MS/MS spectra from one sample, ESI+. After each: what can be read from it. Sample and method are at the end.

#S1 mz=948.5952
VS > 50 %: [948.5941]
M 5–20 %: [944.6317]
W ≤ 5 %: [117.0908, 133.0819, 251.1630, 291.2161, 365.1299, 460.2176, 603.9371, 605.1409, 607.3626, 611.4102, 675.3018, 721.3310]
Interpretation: Small ions: 117.0908 C6H13O2+. Elutes at 7.1 min.

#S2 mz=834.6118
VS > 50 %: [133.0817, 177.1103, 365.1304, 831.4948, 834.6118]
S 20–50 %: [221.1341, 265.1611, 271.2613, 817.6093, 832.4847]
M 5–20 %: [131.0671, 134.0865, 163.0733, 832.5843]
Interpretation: Best ion formula, uncertain: C41H88NO15+. This scan alone may not settle the call. Some main peaks are unassigned, so the spectrum may be mixed. Elutes at 7.2 min.

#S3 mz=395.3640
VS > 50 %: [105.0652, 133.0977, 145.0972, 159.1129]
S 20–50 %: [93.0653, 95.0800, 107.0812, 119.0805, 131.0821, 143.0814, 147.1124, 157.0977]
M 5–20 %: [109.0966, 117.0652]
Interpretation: Best ion formula, uncertain: C29H47+. This scan alone may not settle the call. Some main peaks are unassigned, so the spectrum may be mixed. Elutes at 8.0 min.

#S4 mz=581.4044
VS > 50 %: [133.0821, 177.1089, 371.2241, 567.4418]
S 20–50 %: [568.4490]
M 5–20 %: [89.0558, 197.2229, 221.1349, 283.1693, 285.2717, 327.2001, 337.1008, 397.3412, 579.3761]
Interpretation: Best ion formula, uncertain: C33H57O8+. This scan alone may not settle the call. Some main peaks are unassigned, so the spectrum may be mixed. Elutes at 8.0 min.

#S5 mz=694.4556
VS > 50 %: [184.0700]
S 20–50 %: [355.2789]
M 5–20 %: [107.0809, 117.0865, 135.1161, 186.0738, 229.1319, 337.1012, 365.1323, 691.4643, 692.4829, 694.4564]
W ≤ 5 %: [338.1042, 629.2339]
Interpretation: Small ions: 135.1161 C10H15+, 107.0809 C3H11N2O2+. Elutes at 8.1 min.

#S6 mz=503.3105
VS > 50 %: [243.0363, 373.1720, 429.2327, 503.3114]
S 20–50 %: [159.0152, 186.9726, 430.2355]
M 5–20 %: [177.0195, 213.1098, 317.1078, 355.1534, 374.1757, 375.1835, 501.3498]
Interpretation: No confident match or formula. Elutes at 8.9 min.

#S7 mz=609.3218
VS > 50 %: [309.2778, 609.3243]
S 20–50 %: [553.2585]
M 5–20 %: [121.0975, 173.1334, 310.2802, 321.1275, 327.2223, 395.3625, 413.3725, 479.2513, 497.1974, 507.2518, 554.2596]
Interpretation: Precursor loses C4H8 to 553.2585. Elutes at 9.0 min.

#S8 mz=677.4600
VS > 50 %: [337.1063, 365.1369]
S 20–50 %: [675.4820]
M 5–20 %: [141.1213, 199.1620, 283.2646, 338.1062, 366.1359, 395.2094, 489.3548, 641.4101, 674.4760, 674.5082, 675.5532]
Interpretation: Unknown. Elutes at 10.0 min.

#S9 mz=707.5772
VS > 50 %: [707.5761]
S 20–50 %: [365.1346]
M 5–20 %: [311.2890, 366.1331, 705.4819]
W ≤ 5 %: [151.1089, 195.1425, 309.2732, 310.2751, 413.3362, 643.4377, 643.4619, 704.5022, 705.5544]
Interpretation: Unknown. Elutes at 10.9 min.

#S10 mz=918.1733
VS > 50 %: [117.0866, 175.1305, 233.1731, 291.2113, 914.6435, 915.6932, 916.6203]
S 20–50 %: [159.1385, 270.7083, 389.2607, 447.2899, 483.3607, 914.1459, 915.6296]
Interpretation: Unassigned. Elutes at 11.1 min.

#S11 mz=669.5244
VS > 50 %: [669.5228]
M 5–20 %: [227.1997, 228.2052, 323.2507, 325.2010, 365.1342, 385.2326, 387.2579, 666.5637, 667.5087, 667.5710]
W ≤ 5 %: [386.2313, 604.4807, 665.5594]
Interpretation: Unknown. Elutes at 11.2 min.

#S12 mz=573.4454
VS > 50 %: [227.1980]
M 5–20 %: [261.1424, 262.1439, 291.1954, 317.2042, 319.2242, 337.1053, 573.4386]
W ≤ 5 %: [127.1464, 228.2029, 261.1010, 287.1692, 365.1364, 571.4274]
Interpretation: Best ion formula, uncertain: C31H61N2O7+. Another ion of the same compound would help confirm this. Some main peaks are unassigned, so the spectrum may be mixed. Elutes at 11.6 min.

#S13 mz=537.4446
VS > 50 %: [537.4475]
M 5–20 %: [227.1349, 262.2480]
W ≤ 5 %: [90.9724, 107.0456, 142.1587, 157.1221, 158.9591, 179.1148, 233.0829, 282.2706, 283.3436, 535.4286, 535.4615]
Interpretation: Best ion formula, uncertain: C31H62NaO5+. Another ion of the same compound would help confirm this. Elutes at 11.7 min.

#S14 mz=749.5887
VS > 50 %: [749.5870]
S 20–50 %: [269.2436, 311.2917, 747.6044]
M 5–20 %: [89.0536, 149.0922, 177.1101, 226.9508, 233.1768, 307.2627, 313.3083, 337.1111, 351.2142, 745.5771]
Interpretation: Unassigned. Elutes at 12.5 min.

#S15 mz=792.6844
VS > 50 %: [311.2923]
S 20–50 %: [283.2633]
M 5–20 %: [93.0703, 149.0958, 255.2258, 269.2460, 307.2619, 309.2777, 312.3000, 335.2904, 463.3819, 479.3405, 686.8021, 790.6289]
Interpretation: Small ions: 149.0958 C10H13O+, 93.0703 C7H9+. Elutes at 12.7 min.

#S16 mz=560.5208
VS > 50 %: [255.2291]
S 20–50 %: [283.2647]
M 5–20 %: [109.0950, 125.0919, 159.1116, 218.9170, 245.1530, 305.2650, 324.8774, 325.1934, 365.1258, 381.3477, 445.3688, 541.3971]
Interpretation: Best ion formula, uncertain: C33H70NO5+. This scan alone may not settle the call. Some main peaks are unassigned, so the spectrum may be mixed. Elutes at 12.8 min.

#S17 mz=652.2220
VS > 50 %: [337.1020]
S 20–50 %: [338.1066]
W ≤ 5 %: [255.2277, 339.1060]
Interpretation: Formula candidates: C30H38NO15+, score 0.56. Elutes at 12.9 min.

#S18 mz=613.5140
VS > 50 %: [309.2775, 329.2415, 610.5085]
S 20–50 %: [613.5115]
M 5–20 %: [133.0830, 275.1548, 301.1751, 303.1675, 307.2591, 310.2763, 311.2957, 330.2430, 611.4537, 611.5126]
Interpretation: Best ion formula, uncertain: C38H70NaO4+. This scan alone may not settle the call. Some main peaks are unassigned, so the spectrum may be mixed. Elutes at 12.9 min.

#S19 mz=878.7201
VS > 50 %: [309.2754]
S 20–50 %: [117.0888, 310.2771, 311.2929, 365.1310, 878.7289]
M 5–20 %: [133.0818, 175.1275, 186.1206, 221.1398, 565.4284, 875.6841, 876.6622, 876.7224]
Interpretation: Best ion formula, uncertain: C56H96NO6+. Elutes at 13.0 min.

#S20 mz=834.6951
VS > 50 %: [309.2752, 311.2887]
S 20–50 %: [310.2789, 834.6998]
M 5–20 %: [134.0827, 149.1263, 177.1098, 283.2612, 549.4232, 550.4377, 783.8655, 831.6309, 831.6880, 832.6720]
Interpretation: Best ion formula, uncertain: C54H92NO5+. Another ion of the same compound would help confirm this. Some main peaks are unassigned, so the spectrum may be mixed. Elutes at 13.0 min.

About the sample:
Organism: Homo sapiens
Instrument: maXis
Study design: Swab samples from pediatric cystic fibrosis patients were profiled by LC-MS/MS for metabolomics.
Method: maXis LC-MS/MS
Clinical group: pediatric cystic fibrosis
Project: Pediatric CF samples
Repository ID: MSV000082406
